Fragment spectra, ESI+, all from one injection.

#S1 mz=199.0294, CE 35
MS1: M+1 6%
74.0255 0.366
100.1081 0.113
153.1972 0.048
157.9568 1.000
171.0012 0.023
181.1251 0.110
Reads as inorganic or metal-containing ion. A better scan would help confirm this. (p = 0.78). Observed at 0.4 min.

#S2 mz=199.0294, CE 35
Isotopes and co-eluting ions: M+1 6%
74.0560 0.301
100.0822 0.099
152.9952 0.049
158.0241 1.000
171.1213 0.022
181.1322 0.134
Reads as inorganic or metal-containing ion. A better scan would help confirm this. (p = 0.78). Observed at 0.4 min.

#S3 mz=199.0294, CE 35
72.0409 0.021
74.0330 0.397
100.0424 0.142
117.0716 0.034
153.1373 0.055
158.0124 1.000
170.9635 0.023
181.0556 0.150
Reads as inorganic or metal-containing ion. A better scan would help confirm this. (p = 0.78) The spectrum may be mixed. Observed at 0.5 min.

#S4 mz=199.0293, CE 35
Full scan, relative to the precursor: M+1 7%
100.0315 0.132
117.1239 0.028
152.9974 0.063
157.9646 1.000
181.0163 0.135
Reads as inorganic or metal-containing ion. (p = 0.80). Observed at 0.6 min.

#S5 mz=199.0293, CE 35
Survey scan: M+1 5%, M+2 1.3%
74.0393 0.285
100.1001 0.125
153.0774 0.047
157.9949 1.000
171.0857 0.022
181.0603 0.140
Reads as inorganic or metal-containing ion. A better scan would help confirm this. (p = 0.78). Observed at 0.6 min.

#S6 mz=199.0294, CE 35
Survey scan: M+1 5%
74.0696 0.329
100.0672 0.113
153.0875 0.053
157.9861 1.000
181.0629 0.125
Reads as inorganic or metal-containing ion. A better scan would help confirm this. (p = 0.78). Observed at 0.7 min.

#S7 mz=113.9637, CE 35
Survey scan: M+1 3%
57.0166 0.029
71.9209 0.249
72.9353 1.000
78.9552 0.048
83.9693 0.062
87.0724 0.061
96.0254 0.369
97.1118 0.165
Reads as inorganic or metal-containing ion. (p = 0.65). Observed at 0.7 min.

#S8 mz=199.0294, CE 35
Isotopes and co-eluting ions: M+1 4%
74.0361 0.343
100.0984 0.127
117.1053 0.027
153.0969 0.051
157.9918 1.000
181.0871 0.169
Reads as inorganic or metal-containing ion. A better scan would help confirm this. (p = 0.78). Observed at 0.7 min.

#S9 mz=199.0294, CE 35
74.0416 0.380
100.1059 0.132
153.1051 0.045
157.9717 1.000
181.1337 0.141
Reads as inorganic or metal-containing ion. A better scan would help confirm this. (p = 0.78) The spectrum may be mixed. Observed at 0.7 min.

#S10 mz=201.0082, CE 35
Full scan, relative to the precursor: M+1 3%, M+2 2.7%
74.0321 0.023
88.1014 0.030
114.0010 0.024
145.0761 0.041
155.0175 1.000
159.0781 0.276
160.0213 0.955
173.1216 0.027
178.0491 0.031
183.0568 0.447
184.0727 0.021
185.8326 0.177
Reads as inorganic or metal-containing ion. A better scan would help confirm this. (p = 0.78). Observed at 0.8 min.

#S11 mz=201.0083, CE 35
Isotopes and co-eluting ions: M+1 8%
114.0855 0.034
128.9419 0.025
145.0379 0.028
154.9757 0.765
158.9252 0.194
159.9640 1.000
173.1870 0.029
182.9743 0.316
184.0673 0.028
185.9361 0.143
Reads as inorganic or metal-containing ion. (p = 0.65). Observed at 0.8 min.

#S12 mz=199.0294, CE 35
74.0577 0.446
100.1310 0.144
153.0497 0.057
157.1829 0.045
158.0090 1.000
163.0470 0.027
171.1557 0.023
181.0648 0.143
Reads as inorganic or metal-containing ion. A better scan would help confirm this. (p = 0.78) The spectrum may be mixed. Observed at 1.0 min.

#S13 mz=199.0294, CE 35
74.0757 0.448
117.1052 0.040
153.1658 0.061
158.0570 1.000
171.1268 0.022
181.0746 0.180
Reads as inorganic or metal-containing ion. A better scan would help confirm this. (p = 0.78) The spectrum may be mixed. Observed at 1.1 min.

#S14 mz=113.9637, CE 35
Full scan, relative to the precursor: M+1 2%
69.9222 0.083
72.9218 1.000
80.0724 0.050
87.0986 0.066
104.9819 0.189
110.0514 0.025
Reads as inorganic or metal-containing ion. (p = 0.65). Observed at 1.1 min.

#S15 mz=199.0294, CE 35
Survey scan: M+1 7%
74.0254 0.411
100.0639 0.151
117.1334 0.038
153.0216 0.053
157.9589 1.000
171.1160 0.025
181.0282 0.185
Reads as inorganic or metal-containing ion. A better scan would help confirm this. (p = 0.78). Observed at 1.1 min.

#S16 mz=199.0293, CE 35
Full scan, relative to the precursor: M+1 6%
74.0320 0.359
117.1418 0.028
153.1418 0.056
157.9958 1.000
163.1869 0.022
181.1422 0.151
Reads as inorganic or metal-containing ion. A better scan would help confirm this. (p = 0.78). Observed at 1.2 min.

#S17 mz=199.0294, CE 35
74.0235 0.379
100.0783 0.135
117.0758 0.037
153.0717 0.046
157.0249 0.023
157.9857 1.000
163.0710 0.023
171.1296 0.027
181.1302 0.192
Reads as inorganic or metal-containing ion. (p = 0.80) The spectrum may be mixed. Observed at 1.2 min.

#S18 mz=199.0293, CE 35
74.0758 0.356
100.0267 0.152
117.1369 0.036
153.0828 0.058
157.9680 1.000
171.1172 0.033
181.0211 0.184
Reads as inorganic or metal-containing ion. A better scan would help confirm this. (p = 0.78) The spectrum may be mixed. Observed at 1.3 min.

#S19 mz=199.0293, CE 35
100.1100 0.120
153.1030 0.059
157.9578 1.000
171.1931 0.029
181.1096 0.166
Reads as inorganic or metal-containing ion. A better scan would help confirm this. (p = 0.78) The spectrum may be mixed. Observed at 1.3 min.

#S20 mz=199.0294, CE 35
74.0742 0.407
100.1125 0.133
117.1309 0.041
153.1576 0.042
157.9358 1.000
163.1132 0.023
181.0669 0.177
Reads as inorganic or metal-containing ion. A better scan would help confirm this. (p = 0.78) The spectrum may be mixed. Observed at 1.3 min.

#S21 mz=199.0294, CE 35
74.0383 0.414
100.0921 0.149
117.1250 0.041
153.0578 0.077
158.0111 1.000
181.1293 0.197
Reads as inorganic or metal-containing ion. A better scan would help confirm this. (p = 0.78) The spectrum may be mixed. Observed at 1.4 min.

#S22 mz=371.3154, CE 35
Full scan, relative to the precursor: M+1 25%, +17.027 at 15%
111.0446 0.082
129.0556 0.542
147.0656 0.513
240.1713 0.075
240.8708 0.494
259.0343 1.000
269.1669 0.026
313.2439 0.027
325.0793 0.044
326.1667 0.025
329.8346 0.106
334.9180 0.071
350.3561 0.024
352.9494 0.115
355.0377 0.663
Tentative composition C22H43O4+. The call may need more than this one scan. Some main peaks are unassigned, so the spectrum may be mixed. Observed at 1.8 min.

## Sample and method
Listed for the study as a whole: Physcomitrium patens, blank sample
MS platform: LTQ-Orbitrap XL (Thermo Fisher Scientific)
Sample metadata: organism: Physcomitrium patens; strain: Gransden; tissue: gametophore
Data set: Physcomitrella patens metabolite analysis using stable isotopes
